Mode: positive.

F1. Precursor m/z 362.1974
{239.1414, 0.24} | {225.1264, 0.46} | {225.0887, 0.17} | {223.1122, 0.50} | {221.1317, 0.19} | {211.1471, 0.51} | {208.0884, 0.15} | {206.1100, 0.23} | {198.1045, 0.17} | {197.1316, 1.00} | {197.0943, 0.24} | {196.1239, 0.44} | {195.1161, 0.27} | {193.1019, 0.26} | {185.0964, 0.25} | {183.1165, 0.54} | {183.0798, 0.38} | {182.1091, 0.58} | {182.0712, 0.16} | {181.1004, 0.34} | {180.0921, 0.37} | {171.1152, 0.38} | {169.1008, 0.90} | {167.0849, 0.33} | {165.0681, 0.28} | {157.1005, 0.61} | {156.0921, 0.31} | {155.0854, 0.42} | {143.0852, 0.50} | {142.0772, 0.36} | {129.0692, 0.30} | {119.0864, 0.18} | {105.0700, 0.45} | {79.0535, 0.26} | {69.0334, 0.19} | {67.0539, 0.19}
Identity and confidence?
Likely calcium adduct ion: CaC16H34O6+. RT 160 s.

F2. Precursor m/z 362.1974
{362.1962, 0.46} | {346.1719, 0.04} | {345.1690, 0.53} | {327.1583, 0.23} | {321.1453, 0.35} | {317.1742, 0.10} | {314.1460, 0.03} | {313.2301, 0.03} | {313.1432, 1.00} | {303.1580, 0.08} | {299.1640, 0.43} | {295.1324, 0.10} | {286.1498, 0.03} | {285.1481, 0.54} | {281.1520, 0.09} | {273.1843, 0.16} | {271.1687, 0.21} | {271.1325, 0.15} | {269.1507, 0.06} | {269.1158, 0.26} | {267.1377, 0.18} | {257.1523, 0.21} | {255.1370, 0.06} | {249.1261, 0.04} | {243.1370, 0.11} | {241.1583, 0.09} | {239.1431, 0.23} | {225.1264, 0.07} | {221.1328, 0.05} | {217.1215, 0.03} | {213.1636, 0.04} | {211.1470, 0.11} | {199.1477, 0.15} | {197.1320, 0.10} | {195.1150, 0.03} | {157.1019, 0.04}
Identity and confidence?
Likely calcium adduct ion: CaC16H34O6+. RT 154 s.

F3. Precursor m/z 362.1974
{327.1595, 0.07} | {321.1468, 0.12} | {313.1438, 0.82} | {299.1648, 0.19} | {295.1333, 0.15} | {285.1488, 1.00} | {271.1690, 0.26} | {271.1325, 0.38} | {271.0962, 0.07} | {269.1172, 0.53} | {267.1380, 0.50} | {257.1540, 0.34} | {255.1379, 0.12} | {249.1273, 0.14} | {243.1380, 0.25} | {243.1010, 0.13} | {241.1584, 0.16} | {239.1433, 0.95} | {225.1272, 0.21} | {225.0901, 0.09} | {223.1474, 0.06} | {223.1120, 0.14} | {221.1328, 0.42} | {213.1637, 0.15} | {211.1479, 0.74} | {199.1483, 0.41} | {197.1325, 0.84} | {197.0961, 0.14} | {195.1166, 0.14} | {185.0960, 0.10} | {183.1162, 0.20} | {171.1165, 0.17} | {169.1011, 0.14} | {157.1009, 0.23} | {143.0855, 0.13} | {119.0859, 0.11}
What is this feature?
Likely calcium adduct ion: CaC16H34O6+. RT 152 s.

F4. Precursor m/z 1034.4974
{349.1654, 0.04} | {321.1698, 0.06} [C18H25O5+] | {262.1160, 0.03} | {261.1124, 1.00} [C15H17O4+] | {260.1410, 0.02} | {243.1015, 0.25} [C15H15O3+] | {235.0963, 0.12} [C13H15O4+] | {233.1176, 0.40} [C14H17O3+] | {225.0909, 0.04} [C15H13O2+] | {217.1227, 0.07} [C14H17O2+] | {215.1071, 0.23} [C14H15O2+] | {201.0911, 0.19} [C13H13O2+] | {199.1124, 0.12} | {191.1069, 0.11} [C12H15O2+] | {187.1121, 0.15} [C13H15O+] | {173.0963, 0.17} [C12H13O+] | {172.0887, 0.04} | {171.0803, 0.10} [C12H11O+] | {161.0960, 0.08} [C11H13O+] | {145.1012, 0.19} [C11H13+] | {144.0935, 0.03} | {143.0853, 0.05} [C11H11+]
Identity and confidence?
[2M+NH4]+ of C26H36O10; best candidate, uncertain: Nortrilobolide, CC=C(C)C(=O)OC1CC2C(=C1C)C1OC(=O)C(C)(O)C1(O)C(OC(=O)CCC)CC2(C)OC(C)=O. This ion alone may not settle the call. RT 156 s.

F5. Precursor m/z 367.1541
{295.2163, 0.03} | {295.1659, 0.37} [C18H24NaO2+ (loss of C2O3)] | {239.0669, 0.14} [C13H12NaO3+] | {234.8645, 0.05} | {227.0678, 0.21} [C12H12NaO3+] | {225.2633, 0.03} | {215.1030, 0.17} [C12H16NaO2+] | {209.0965, 0.05} [C15H13O+] | {209.0813, 0.21} [C11H13O4+] | {195.0780, 0.17} [C12H12NaO+] | {191.0692, 0.07} [C11H11O3+] | {175.0690, 0.09} | {147.0433, 0.24} [C9H7O2+] | {143.0474, 0.28} | {133.0636, 0.15} [C9H9O+] | {121.0620, 0.29} [C6H10NaO+] | {120.1437, 0.03} | {120.0872, 0.47} | {109.1075, 0.03} | {109.0638, 0.87} [C7H9O+] | {105.0695, 0.18} [C8H9+] | {89.0704, 0.07} | {89.0585, 0.25} | {79.0536, 0.47} [C6H7+] | {69.0429, 0.59} | {43.0421, 0.03} | {43.0167, 1.00} | {41.0370, 0.46}
Identity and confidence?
Tentative composition C20H24NaO5+. This scan alone may not settle the call. RT 153 s.

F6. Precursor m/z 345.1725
{314.1467, 0.04} | {313.1435, 1.00} [C19H21O4+ (loss of CH4O)] | {295.1326, 0.04} | {285.1483, 0.36} [C18H21O3+ (loss of C2H4O2)] | {271.1685, 0.08} [C18H23O2+ (loss of C2H2O3)] | {271.1322, 0.14} [C17H19O3+ (loss of C3H6O2)] | {271.0962, 0.08} [C16H15O4+ (loss of C4H10O)] | {269.1168, 0.11} [C17H17O3+ (loss of C3H8O2)] | {267.1383, 0.28} [C18H19O2+ (loss of C2H6O3)] | {257.1534, 0.13} [C17H21O2+ (loss of C3H4O3)] | {249.1270, 0.06} [C18H17O+ (loss of C2H8O4)] | {243.1375, 0.06} [C16H19O2+] | {243.1015, 0.06} [C15H15O3+] | {241.1579, 0.05} [C17H21O+] | {239.1429, 0.54} [C17H19O+] | {225.1271, 0.11} [C16H17O+] | {225.0906, 0.09} [C15H13O2+] | {223.1117, 0.05} [C16H15O+] | {221.1325, 0.12} [C17H17+] | {211.1477, 0.48} [C16H19+] | {199.1476, 0.17} [C15H19+] | {197.1320, 0.40} [C15H17+] | {197.0954, 0.09} [C14H13O+] | {196.1239, 0.04} | {195.1165, 0.07} [C15H15+] | {185.0957, 0.06} [C13H13O+] | {183.1161, 0.05} [C14H15+] | {182.1085, 0.04} | {181.1006, 0.05} [C14H13+] | {171.1163, 0.10} [C13H15+] | {169.1006, 0.09} [C13H13+] | {159.0797, 0.04} [C11H11O+] | {157.1007, 0.14} [C12H13+] | {143.0848, 0.06} [C11H11+] | {119.0851, 0.05} [C9H11+] | {81.0694, 0.12} [C6H9+]
Annotation?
Likely formula C20H24O5 ([M+H]+, ion C20H25O5+). RT 153 s.

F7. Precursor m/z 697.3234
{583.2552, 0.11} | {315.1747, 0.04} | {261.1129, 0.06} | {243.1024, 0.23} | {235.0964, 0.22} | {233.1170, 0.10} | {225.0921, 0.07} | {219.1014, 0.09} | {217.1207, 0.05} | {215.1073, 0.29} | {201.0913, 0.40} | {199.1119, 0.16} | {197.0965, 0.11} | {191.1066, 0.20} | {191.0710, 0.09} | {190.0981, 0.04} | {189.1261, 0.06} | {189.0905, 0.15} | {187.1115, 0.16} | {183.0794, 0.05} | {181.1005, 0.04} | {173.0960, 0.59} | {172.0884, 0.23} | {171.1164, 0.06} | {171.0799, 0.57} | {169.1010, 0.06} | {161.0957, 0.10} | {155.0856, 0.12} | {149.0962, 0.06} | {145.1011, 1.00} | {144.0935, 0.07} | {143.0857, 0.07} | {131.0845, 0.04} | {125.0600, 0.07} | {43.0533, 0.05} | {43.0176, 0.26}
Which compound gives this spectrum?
Small ions: 171.1164 C13H15+, 169.1010 C13H13+, 155.0856 C12H11+, 149.0962 C10H13O+, 145.1011 C11H13+, 143.0857 C11H11+, 125.0600 C7H9O2+, 43.0176 C2H3O+. RT 156 s.

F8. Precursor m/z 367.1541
{367.1517, 0.22} [C20H24NaO5+ (precursor)] | {324.1647, 0.04} | {323.1621, 0.62} [C19H24NaO3+ (loss of CO2)] | {296.1696, 0.03} | {295.2509, 0.03} | {295.1670, 1.00} | {279.1715, 0.05} [C18H24NaO+ (loss of C2O4)] | {255.0996, 0.02}
What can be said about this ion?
Tentative composition C20H24NaO5+. RT 153 s.

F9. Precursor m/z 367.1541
{312.1193, 0.02} | {312.0677, 0.10} | {312.0288, 0.56} | {252.2819, 0.04} | {217.0865, 0.26} [C13H13O3+] | {179.0691, 0.03} | {179.0331, 0.65} [C9H7O4+] | {175.0732, 0.16} [C9H12NaO2+] | {163.1353, 0.09} | {157.1142, 0.07} | {157.0660, 1.00} | {155.0851, 0.07} [C12H11+] | {149.0605, 0.84} | {149.0217, 0.09} | {135.1014, 0.10} [C6H15O3+] | {135.0740, 0.74} | {121.1009, 0.62} [C9H13+] | {121.0628, 0.95} [C6H10NaO+] | {118.0932, 0.03} | {118.0618, 0.13} | {118.0387, 0.56} | {109.0636, 0.48} [C7H9O+] | {105.0673, 0.16} | {71.0903, 0.02} | {71.0797, 0.03} | {71.0477, 0.73} | {43.0190, 0.02}
Annotation?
Tentative composition C20H24NaO5+. This scan alone may not settle the call. RT 154 s.

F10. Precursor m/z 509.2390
{261.1118, 0.07} [C15H17O4+] | {243.1016, 0.06} [C15H15O3+] | {215.1068, 0.17} [C14H15O2+] | {201.0915, 0.07} [C13H13O2+] | {199.1117, 0.07} [C14H15O+] | {197.0961, 0.07} [C14H13O+] | {191.1065, 0.14} [C12H15O2+] | {189.0907, 0.04} [C12H13O2+] | {187.1116, 0.16} [C13H15O+] | {182.0722, 0.04} | {173.0962, 0.58} [C12H13O+] | {172.0883, 0.05} | {171.1165, 0.04} | {171.0798, 0.20} [C12H11O+] | {169.1010, 0.08} [C13H13+] | {163.1119, 0.08} [C11H15O+] | {161.0967, 0.05} | {159.1162, 0.07} [C12H15+] | {159.0803, 0.09} [C11H11O+] | {158.0723, 0.10} | {156.0922, 0.04} | {155.0848, 0.11} [C12H11+] | {147.0799, 0.04} [C10H11O+] | {145.1012, 0.77} [C11H13+] | {143.0848, 0.06} [C11H11+] | {129.0693, 0.04} [C10H9+] | {128.0619, 0.04} | {125.0589, 0.11} [C7H9O2+] | {117.0696, 0.04} [C9H9+] | {105.0701, 0.05} [C8H9+] | {91.0539, 0.05} [C7H7+] | {83.0491, 0.54} [C5H7O+] | {71.0489, 0.08} [C4H7O+] | {55.0542, 1.00} [C4H7+] | {43.0540, 0.10} [C3H7+] | {43.0173, 0.19} [C2H3O+]
Best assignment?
[M+H]+ of C26H36O10; best candidate, uncertain: Nortrilobolide, CC=C(C)C(=O)OC1CC2C(=C1C)C1OC(=O)C(C)(O)C1(O)C(OC(=O)CCC)CC2(C)OC(C)=O. RT 156 s.
Chance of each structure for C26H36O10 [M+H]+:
  Nortrilobolide, CC=C(C)C(=O)OC1CC2C(=C1C)C1OC(=O)C(C)(O)C1(O)C(OC(=O)CCC)CC2(C)OC(C)=O (0.61)
  something else (0.39)

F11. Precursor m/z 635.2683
{387.1420, 1.00} | {299.1255, 0.17} | {299.0881, 0.32} [C15H16NaO5+] | {281.1158, 0.43} [C18H17O3+] | {281.0776, 0.16} [C15H14NaO4+] | {280.1078, 0.13} | {277.1077, 0.15} [C15H17O5+] | {271.0959, 0.20} [C16H15O4+] | {255.0984, 0.46} [C14H16NaO3+] | {251.0912, 0.19} [C13H15O5+] | {237.0889, 0.34} [C14H14NaO2+] | {233.1157, 0.12} [C14H17O3+] | {231.1010, 0.50} [C14H15O3+] | {229.0826, 0.25} [C12H14NaO3+] | {228.0755, 0.24} [C12H13NaO3+•] | {217.0850, 0.21} [C13H13O3+] | {215.1067, 0.26} [C14H15O2+] | {213.0913, 0.33} [C14H13O2+] | {211.0728, 0.60} [C12H12NaO2+] | {210.0653, 0.22} [C12H11NaO2+•] | {205.0857, 0.22} [C12H13O3+] | {199.0740, 0.20} [C13H11O2+] | {189.0907, 0.86} [C12H13O2+] | {188.0833, 0.24} [C12H12O2+•] | {187.1124, 0.24} | {187.0744, 0.17} [C12H11O2+] | {185.0964, 0.22} [C13H13O+] | {183.0772, 0.18} [C11H12NaO+] | {171.0801, 0.82} [C12H11O+] | {161.0961, 0.75} [C11H13O+] | {159.0809, 0.20} [C11H11O+] | {153.0158, 0.16} [C5H6NaO4+] | {147.0800, 0.55} [C10H11O+] | {143.0848, 0.37} [C11H11+] | {125.0586, 0.29} [C7H9O2+] | {43.0175, 0.21} [C2H3O+]
What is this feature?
Composition C30H44NaO13+; not identified further. This scan alone may not settle the call. RT 158 s.

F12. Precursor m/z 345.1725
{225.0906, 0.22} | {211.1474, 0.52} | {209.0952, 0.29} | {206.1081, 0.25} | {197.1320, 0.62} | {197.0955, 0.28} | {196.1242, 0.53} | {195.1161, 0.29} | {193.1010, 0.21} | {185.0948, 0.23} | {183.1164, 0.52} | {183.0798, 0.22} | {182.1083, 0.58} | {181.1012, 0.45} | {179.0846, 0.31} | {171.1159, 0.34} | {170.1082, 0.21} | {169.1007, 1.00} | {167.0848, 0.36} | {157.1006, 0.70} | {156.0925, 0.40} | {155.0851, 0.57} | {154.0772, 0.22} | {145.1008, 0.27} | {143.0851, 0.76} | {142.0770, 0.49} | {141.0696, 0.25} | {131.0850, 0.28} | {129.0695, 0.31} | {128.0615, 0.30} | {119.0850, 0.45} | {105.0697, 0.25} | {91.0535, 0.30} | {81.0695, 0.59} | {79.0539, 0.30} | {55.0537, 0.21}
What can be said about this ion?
Likely calcium adduct ion: CaC17H27N3O2+. RT 154 s.

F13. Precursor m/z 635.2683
{387.1417, 0.66} | {341.1355, 0.15} [C18H22NaO5+] | {325.1388, 0.10} [C18H22NaO4+] | {317.0971, 0.14} [C15H18NaO6+] | {299.1234, 0.13} [C16H20NaO4+] | {299.0877, 0.37} [C15H16NaO5+] | {281.1144, 0.35} [C16H18NaO3+] | {277.1062, 0.10} [C15H17O5+] | {255.0987, 0.66} [C14H16NaO3+] | {251.0903, 0.17} [C13H15O5+] | {241.0851, 0.11} [C15H13O3+] | {233.0815, 0.13} [C13H13O4+] | {229.0831, 0.14} [C12H14NaO3+] | {228.0749, 0.15} [C12H13NaO3+•] | {217.0872, 0.19} | {215.1063, 0.18} [C14H15O2+] | {214.0946, 0.10} | {213.0894, 0.26} [C14H13O2+] | {211.0716, 0.35} [C12H12NaO2+] | {210.0647, 0.34} [C12H11NaO2+•] | {205.1210, 0.12} [C13H17O2+] | {199.0764, 0.13} | {193.0619, 0.14} [C12H10NaO+] | {189.0902, 1.00} [C12H13O2+] | {185.0961, 0.22} [C13H13O+] | {172.0863, 0.11} | {171.0804, 0.46} [C12H11O+] | {161.0955, 0.39} [C11H13O+] | {159.0797, 0.18} [C11H11O+] | {147.0799, 0.44} [C10H11O+] | {147.0412, 0.13} [C7H8NaO2+] | {143.0849, 0.29} [C11H11+] | {125.0587, 0.15} [C7H9O2+] | {111.0418, 0.20} [C4H8NaO2+] | {55.0528, 0.11} | {43.0174, 0.27} [C2H3O+]
Identity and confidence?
Composition C30H44NaO13+; not identified further. This scan alone may not settle the call. RT 160 s.

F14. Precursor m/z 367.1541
{367.1511, 0.30} [C20H24NaO5+ (precursor)] | {323.1607, 0.57} [C19H24NaO3+ (loss of CO2)] | {295.2515, 0.03} | {295.1666, 1.00} [C18H24NaO2+ (loss of C2O3)] | {279.1744, 0.04} | {227.0659, 0.03} | {209.0804, 0.05} [C11H13O4+] | {136.0821, 0.02} | {127.0050, 0.02} | {125.0954, 0.02} | {71.0483, 0.05} [C4H7O+]
Identity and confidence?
Tentative composition C20H24NaO5+. RT 154 s.

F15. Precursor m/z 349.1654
{243.1022, 0.04} [C15H15O3+] | {235.0960, 0.04} | {233.1181, 0.02} | {215.1064, 0.06} [C14H15O2+] | {202.0943, 0.03} | {201.0912, 1.00} [C13H13O2+] | {199.1117, 0.02} | {191.1067, 0.06} [C12H15O2+] | {190.0988, 0.06} | {183.0802, 0.07} [C13H11O+] | {173.0964, 0.41} [C12H13O+] | {172.0883, 0.18} [C12H12O+•] | {171.0801, 0.28} [C12H11O+] | {158.0720, 0.04} | {155.1327, 0.02} | {155.0858, 0.51} [C12H11+] | {145.1012, 0.38} [C11H13+] | {144.0930, 0.09} | {131.0851, 0.05} [C10H11+] | {129.0703, 0.03} | {71.0494, 0.04} | {43.0174, 0.17} [C2H3O+]
What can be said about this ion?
Tentative composition C19H25O6+. RT 157 s.

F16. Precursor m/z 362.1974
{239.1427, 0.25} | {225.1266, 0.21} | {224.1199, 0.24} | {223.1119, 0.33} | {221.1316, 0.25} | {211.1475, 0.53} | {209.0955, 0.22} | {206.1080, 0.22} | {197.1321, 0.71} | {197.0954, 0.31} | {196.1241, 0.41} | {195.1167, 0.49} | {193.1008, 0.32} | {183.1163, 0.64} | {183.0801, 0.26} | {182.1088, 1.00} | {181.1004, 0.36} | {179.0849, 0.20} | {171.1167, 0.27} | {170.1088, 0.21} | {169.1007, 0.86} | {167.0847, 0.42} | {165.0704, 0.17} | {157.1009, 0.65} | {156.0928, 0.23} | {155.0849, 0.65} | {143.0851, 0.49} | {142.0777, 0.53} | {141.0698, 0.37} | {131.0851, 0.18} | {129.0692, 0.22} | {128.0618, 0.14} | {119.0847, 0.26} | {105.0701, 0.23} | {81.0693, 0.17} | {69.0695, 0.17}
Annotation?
Likely calcium adduct ion: CaC16H34O6+. RT 154 s.

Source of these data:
Organism or sample type: Thapsia garganica
Preparation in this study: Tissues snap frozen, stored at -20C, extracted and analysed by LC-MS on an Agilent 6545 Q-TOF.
Data set: Thapsia Chemical Defense
Repository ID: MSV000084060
